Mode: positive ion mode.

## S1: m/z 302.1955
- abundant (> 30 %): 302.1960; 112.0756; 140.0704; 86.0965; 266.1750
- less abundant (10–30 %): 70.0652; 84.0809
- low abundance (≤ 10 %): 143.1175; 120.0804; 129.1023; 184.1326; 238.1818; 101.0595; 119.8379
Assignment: Likely formula C15H27NO5 ([M+H]+, ion C15H28NO5+). It comes off at 2.6 min.
Peaks:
  302.1960 C15H28NO5+ (precursor)
  266.1750 C15H24NO3+ loss of 2 H2O
  184.1326 C10H18NO2+
  140.0704 C7H10NO2+
  120.0804 C8H10N+
  112.0756 C6H10NO+
  101.0595 C5H9O2+
  86.0965 C5H12N+
  84.0809 C5H10N+
  70.0652 C4H8N+

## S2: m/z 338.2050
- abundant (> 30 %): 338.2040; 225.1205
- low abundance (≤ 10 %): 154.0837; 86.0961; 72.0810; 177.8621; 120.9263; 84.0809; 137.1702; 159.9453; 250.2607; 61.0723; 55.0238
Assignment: Best ion formula, uncertain: C15H29N3NaO4+. It comes off at 2.6 min.
Peaks:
  338.2040 C15H29N3NaO4+ (precursor)
  225.1205 C9H18N2NaO3+
  154.0837 C6H13NNaO2+
  86.0961 C5H12N+
  84.0809 C5H10N+
  72.0810 C4H10N+

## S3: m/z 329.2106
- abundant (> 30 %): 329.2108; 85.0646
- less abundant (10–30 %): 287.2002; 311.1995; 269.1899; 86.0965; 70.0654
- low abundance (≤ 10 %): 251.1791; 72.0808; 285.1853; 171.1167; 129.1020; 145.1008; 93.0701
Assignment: Losses from the precursor: H2O to 311.1995, C2H2O to 287.2002, C2H4O2 to 269.1899. By mass alone: 171.1167 C13H15+, 145.1008 C11H13+, 129.1020 C6H13N2O+, 93.0701 C7H9+, 86.0965 C5H12N+, 85.0646 C5H9O+, 72.0808 C4H10N+, 70.0654 C4H8N+. Commonly read as 86.0965 (leucine or isoleucine immonium), 70.0654 (proline immonium), though other structures fit. It comes off at 2.7 min.

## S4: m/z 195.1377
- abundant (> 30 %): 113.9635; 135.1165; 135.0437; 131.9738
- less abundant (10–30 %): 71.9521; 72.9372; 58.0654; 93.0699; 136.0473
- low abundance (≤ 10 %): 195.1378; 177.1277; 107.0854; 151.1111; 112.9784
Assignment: Likely formula C12H18O2 ([M+H]+, ion C12H19O2+). Some main peaks are unassigned, so the spectrum may be mixed. It comes off at 2.7 min.

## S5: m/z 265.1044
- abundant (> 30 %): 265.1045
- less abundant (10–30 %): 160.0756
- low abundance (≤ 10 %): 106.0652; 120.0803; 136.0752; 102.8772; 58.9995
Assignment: By mass alone: 136.0752 C8H10NO+, 120.0803 C8H10N+, 106.0652 C7H8N+. It comes off at 2.7 min.

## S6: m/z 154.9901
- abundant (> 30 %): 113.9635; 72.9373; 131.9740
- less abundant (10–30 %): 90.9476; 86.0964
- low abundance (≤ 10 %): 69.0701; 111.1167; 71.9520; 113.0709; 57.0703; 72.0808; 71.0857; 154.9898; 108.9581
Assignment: Reads as inorganic or metal-containing ion. It comes off at 2.7 min.

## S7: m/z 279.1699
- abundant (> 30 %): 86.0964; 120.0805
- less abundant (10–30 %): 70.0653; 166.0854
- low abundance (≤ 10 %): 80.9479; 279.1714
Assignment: [M+H]+ of C15H22N2O3; a weak lead is H-Leu-Phe-OH, CC(C)CC(N)C(=O)NC(Cc1ccccc1)C(=O)O or something close to it. Class: Carboxylic acids and derivatives. It comes off at 2.7 min.
Candidates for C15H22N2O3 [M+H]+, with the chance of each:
  0.52 H-Leu-Phe-OH, CC(C)CC(N)C(=O)NC(Cc1ccccc1)C(=O)O
  0.06 H-Ile-Phe, CCC(C)C(N)C(=O)NC(Cc1ccccc1)C(=O)O
  0.42 something else
Peaks:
  279.1714 C15H23N2O3+ (precursor)
  166.0854 C9H12NO2+
  120.0805 C8H10N+
  86.0964 C5H12N+
  70.0653 C4H8N+

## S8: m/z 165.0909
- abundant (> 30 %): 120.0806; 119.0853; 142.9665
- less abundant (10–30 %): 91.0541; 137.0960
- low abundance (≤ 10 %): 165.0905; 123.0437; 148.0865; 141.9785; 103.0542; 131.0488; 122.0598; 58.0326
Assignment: Losses from the precursor: CO to 137.0960, CH2O2 to 119.0853. By mass alone: 137.0960 C9H13O+, 120.0806 C8H10N+, 119.0853 C9H11+, 91.0541 C7H7+. Commonly read as 120.0806 (phenylalanine immonium), 91.0541 (benzyl or tropylium), though other structures fit. It comes off at 2.7 min.

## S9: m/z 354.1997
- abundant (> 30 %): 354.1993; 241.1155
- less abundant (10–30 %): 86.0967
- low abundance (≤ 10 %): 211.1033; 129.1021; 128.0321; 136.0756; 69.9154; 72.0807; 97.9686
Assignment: Likely formula C15H29N3O5 ([M+Na]+, ion C15H29N3NaO5+). This ion alone may not settle the call. It comes off at 2.8 min.
Peaks:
  354.1993 C15H29N3NaO5+ (precursor)
  241.1155 C9H18N2NaO4+
  136.0756 C8H10NO+
  129.1021 C6H13N2O+
  128.0321 C3H7NNaO3+
  86.0967 C5H12N+
  72.0807 C4H10N+

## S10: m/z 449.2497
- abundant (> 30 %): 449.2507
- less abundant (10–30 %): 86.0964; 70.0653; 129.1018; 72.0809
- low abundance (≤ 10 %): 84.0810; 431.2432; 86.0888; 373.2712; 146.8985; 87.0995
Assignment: By mass alone: 129.1018 C6H13N2O+, 86.0964 C5H12N+, 84.0810 C5H10N+, 72.0809 C4H10N+, 70.0653 C4H8N+. Commonly read as 86.0964 (leucine or isoleucine immonium), 84.0810 (lysine or pipecolate immonium), 70.0653 (proline immonium), though other structures fit. Candidate ion formulas, none certain: C21H33N6O5+ (score 0.16, explains 70%). It comes off at 2.8 min.

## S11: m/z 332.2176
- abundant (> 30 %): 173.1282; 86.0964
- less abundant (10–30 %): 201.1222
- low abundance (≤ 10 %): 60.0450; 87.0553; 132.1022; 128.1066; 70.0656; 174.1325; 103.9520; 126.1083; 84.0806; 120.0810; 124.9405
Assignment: [M+H]+ of C15H29N3O5; a weak lead is Ser-Ile-Leu, CCC(C)C(NC(=O)C(N)CO)C(=O)NC(CC(C)C)C(=O)O or something close to it. Class: Carboxylic acids and derivatives. It comes off at 2.8 min.
Candidates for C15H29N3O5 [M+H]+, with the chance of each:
  0.16 Ser-Ile-Ile, CCC(C)C(NC(=O)C(NC(=O)C(N)CO)C(C)CC)C(=O)O
  0.10 Ser-Ile-Leu, CCC(C)C(NC(=O)C(N)CO)C(=O)NC(CC(C)C)C(=O)O
  0.04 Ser-Leu-Leu, CC(C)CC(NC(=O)C(CC(C)C)NC(=O)C(N)CO)C(=O)O
  0.04 Ser-Leu-Ile, CCC(C)C(NC(=O)C(CC(C)C)NC(=O)C(N)CO)C(=O)O
  0.66 something else
Peaks:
  201.1222 C9H17N2O3+
  173.1282 C8H17N2O2+
  132.1022 C6H14NO2+
  87.0553 C3H7N2O+
  86.0964 C5H12N+
  60.0450 C2H6NO+

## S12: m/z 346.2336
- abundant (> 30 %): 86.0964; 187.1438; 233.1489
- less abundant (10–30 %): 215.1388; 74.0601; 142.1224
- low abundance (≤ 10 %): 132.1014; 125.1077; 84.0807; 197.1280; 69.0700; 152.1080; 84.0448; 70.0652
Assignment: [M+H]+ of C16H31N3O5; a weak lead is Thr-Leu-Ile, CCC(C)C(NC(=O)C(CC(C)C)NC(=O)C(N)C(C)O)C(=O)O or something close to it. It comes off at 2.8 min.
Candidates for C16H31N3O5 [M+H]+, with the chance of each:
  0.13 Thr-Ile-Ile, CCC(C)C(NC(=O)C(NC(=O)C(N)C(C)O)C(C)CC)C(=O)O
  0.07 Thr-Ile-Leu, CCC(C)C(NC(=O)C(N)C(C)O)C(=O)NC(CC(C)C)C(=O)O
  0.05 Thr-Leu-Ile, CCC(C)C(NC(=O)C(CC(C)C)NC(=O)C(N)C(C)O)C(=O)O
  0.75 something else
Peaks:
  233.1489 C10H21N2O4+
  215.1388 C10H19N2O3+
  187.1438 C9H19N2O2+
  142.1224 C8H16NO+
  132.1014 C6H14NO2+
  86.0964 C5H12N+
  74.0601 C3H8NO+

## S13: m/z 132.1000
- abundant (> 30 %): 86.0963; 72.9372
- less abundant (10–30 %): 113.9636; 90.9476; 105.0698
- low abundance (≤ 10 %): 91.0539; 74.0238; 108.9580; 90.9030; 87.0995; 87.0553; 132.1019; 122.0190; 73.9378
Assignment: Likely formula C6H13NO2 ([M+H]+, ion C6H14NO2+). It comes off at 2.8 min.

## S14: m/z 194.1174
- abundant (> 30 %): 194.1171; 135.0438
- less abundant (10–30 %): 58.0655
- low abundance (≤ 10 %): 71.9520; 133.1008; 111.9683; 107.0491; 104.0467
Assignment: [M]+ of C11H16NO2; best candidate, uncertain: (4-carboxyphenyl)methyl-trimethylazanium, C[N+](C)(C)Cc1ccc(C(=O)O)cc1. It comes off at 2.8 min.
Candidates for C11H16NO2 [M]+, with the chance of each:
  0.57 (4-carboxyphenyl)methyl-trimethylazanium, C[N+](C)(C)Cc1ccc(C(=O)O)cc1
  0.06 (3-carboxyphenyl)methyl-trimethylazanium, C[N+](C)(C)Cc1cccc(C(=O)O)c1
  0.37 something else
Peaks:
  194.1171 C11H16NO2+ (precursor)
  135.0438 C8H7O2+ loss of C3H9N
  133.1008 C10H13+ loss of CH3NO2
  58.0655 C3H8N+

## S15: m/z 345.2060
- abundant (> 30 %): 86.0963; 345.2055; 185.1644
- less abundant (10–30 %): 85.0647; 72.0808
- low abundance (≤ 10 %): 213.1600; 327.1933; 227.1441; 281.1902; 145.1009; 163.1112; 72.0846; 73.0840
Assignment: By mass alone: 145.1009 C11H13+, 86.0963 C5H12N+, 85.0647 C5H9O+, 72.0808 C4H10N+. Commonly read as 86.0963 (leucine or isoleucine immonium), though other structures fit. It comes off at 2.9 min.

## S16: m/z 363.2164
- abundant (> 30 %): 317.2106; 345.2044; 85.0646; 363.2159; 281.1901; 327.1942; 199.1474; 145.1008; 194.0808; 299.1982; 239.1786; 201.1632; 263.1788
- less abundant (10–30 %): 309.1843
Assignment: Losses from the precursor: CH2O2 to 317.2106, 3 H2O to 309.1843, C6H10O5 to 201.1632. By mass alone: 145.1008 C11H13+, 85.0646 C5H9O+. It comes off at 2.9 min.

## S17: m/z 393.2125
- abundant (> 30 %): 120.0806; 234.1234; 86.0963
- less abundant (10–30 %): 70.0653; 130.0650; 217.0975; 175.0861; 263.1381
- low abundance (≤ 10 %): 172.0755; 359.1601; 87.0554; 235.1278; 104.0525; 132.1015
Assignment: [M+H]+ of C19H28N4O5; a weak lead is Asn-Phe-Leu, CC(C)CC(NC(=O)C(Cc1ccccc1)NC(=O)C(N)CC(N)=O)C(=O)O or something close to it. Class: Polypeptides. It comes off at 2.9 min.
Candidates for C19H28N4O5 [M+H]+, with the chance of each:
  0.32 Asn-Phe-Leu, CC(C)CC(NC(=O)C(Cc1ccccc1)NC(=O)C(N)CC(N)=O)C(=O)O
  0.09 Asn-Phe-Ile, CCC(C)C(NC(=O)C(Cc1ccccc1)NC(=O)C(N)CC(N)=O)C(=O)O
  0.59 something else
Peaks:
  263.1381 C14H19N2O3+
  234.1234 C12H16N3O2+
  217.0975 C12H13N2O2+
  175.0861 C10H11N2O+
  172.0755 C11H10NO+
  132.1015 C6H14NO2+
  130.0650 C9H8N+
  120.0806 C8H10N+
  87.0554 C3H7N2O+
  86.0963 C5H12N+
  70.0653 C4H8N+

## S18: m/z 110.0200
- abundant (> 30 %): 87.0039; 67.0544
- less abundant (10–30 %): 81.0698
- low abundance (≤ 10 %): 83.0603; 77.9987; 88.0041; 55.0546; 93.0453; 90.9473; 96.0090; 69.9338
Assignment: Probably not a sample metabolite as such: magnesium adduct ion, MgC2H4N3O+. This scan alone may not settle the call. It comes off at 3.0 min.

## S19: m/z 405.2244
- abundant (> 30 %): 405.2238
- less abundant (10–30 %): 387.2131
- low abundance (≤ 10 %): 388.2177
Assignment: Likely formula C21H34O6 ([M+Na]+, ion C21H34NaO6+). This scan alone may not settle the call. It comes off at 3.0 min.
Candidates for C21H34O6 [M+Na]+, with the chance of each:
  0.14 Sarcostin, CC(O)C1(O)CCC2(O)C3(O)CC=C4CC(O)CCC4(C)C3CC(O)C12C
  0.03 CC(O)C1(O)CCC2(O)C3CC=C4CC(O)CCC4(C)C3C(O)C2(O)C1C
  0.83 something else
Peaks:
  405.2238 C21H34NaO6+ (precursor)
  387.2131 C21H32NaO5+ loss of H2O

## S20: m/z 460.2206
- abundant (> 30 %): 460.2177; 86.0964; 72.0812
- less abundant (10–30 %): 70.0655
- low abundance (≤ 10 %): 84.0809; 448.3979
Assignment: Best ion formula, uncertain: C25H31N3NaO4+. This scan alone may not settle the call. It comes off at 3.0 min.
Candidates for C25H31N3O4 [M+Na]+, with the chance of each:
  0.09 Dicoumaroyl Spermidine, O=C(C=Cc1ccc(O)cc1)NCCCCNCCCNC(=O)C=Cc1ccc(O)cc1
  0.08 O=C1CC(c2ccc(O)cc2)NCCCN(C(=O)C=Cc2ccc(O)cc2)CCCCN1
  0.05 Lunarine, O=C1CCC23C=CC(=O)NCCCCNCCCNC(=O)C=Cc4ccc(c2c4)OC3C1
  0.78 something else
Peaks:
  460.2177 C25H31N3NaO4+ (precursor)
  86.0964 C5H12N+
  84.0809 C5H10N+
  72.0812 C4H10N+
  70.0655 C4H8N+

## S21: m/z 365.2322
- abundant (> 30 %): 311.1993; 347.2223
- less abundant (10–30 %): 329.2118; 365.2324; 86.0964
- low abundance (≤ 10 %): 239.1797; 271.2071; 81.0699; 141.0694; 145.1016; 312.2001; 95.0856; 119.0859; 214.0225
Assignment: Losses from the precursor: H2O to 347.2223, 2 H2O to 329.2118. By mass alone: 141.0694 C11H9+, 119.0859 C9H11+, 95.0856 C7H11+, 86.0964 C5H12N+, 81.0699 C6H9+. Candidate ion formulas, none certain: C22H29N4O+ (score 0.27, explains 63%). It comes off at 3.1 min.

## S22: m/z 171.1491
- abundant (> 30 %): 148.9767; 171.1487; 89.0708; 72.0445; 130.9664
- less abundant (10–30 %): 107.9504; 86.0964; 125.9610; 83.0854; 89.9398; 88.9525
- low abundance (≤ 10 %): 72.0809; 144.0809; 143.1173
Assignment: Best ion formula, uncertain: C9H19N2O+. Some main peaks are unassigned, so the spectrum may be mixed. It comes off at 3.1 min.

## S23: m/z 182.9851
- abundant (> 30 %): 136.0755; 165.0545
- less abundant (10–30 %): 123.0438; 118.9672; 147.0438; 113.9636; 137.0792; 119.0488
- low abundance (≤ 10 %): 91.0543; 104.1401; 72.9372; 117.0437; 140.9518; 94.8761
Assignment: Reads as inorganic or metal-containing ion. This scan alone may not settle the call. It comes off at 3.1 min.

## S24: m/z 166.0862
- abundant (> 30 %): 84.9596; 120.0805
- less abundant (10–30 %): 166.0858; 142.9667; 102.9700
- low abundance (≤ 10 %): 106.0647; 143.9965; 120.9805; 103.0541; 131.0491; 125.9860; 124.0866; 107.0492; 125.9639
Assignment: Composition C9H12NO2+; not identified further. Some main peaks are unassigned, so the spectrum may be mixed. It comes off at 3.1 min.

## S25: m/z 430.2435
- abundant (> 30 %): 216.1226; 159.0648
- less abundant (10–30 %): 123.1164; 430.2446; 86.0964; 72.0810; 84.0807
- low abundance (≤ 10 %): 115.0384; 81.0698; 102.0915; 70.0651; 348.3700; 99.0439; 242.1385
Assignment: Best ion formula, uncertain: C21H36NO8+. It comes off at 3.1 min.
Candidates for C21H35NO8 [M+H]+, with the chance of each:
  0.14 CC1(C)CC(OC(=O)CCCC(=O)O)CC(C)(C)N1CCOC(=O)CCCC(=O)O (in silico)
  0.86 something else
Peaks:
  430.2446 C21H36NO8+ (precursor)
  216.1226 C10H18NO4+
  159.0648 C7H11O4+
  123.1164 C9H15+
  115.0384 C5H7O3+
  102.0915 C5H12NO+
  86.0964 C5H12N+
  84.0807 C5H10N+
  81.0698 C6H9+
  72.0810 C4H10N+

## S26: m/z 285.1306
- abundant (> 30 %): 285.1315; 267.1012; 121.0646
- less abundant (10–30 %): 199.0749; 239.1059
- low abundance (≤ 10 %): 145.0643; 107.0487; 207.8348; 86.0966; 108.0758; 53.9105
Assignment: Probably not a sample metabolite as such: calcium adduct ion, CaC12H25N2OS+. It comes off at 3.1 min.

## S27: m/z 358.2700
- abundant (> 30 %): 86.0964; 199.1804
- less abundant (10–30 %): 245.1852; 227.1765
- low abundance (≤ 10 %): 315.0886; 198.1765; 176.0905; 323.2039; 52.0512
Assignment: Likely formula C18H35N3O4 ([M+H]+, ion C18H36N3O4+). It comes off at 3.2 min.
Candidates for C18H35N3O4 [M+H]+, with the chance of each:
  0.15 Leu-leu-leu, CC(C)CC(N)C(=O)NC(CC(C)C)C(=O)NC(CC(C)C)C(=O)O
  0.04 Ile-Ile-Ile, CCC(C)C(N)C(=O)NC(C(=O)NC(C(=O)O)C(C)CC)C(C)CC
  0.81 something else
Peaks:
  245.1852 C12H25N2O3+
  199.1804 C11H23N2O+
  86.0964 C5H12N+

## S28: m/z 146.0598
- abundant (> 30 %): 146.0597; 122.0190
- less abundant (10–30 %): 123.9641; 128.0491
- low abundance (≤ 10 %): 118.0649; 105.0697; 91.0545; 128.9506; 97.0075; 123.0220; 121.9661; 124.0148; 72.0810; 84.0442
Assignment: Composition C9H8NO+; not identified further. It comes off at 3.2 min.

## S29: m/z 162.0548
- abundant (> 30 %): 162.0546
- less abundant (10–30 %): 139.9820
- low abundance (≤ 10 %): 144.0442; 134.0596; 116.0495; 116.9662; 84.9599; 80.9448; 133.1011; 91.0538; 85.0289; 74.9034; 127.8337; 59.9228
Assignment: Likely formula C9H7NO2 ([M+H]+, ion C9H8NO2+). It comes off at 3.2 min.

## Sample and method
Sample origin: Rattus
Mass spectrometer: Q Exactive
Preparation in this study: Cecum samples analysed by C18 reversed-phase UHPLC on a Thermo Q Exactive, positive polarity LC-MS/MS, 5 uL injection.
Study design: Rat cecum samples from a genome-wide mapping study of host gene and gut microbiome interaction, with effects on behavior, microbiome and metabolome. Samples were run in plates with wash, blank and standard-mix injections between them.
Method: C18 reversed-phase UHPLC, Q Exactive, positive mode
Material: cecum
Study: SEED - Rat Cecum
Keywords: SEED, CMI, rat, cecum
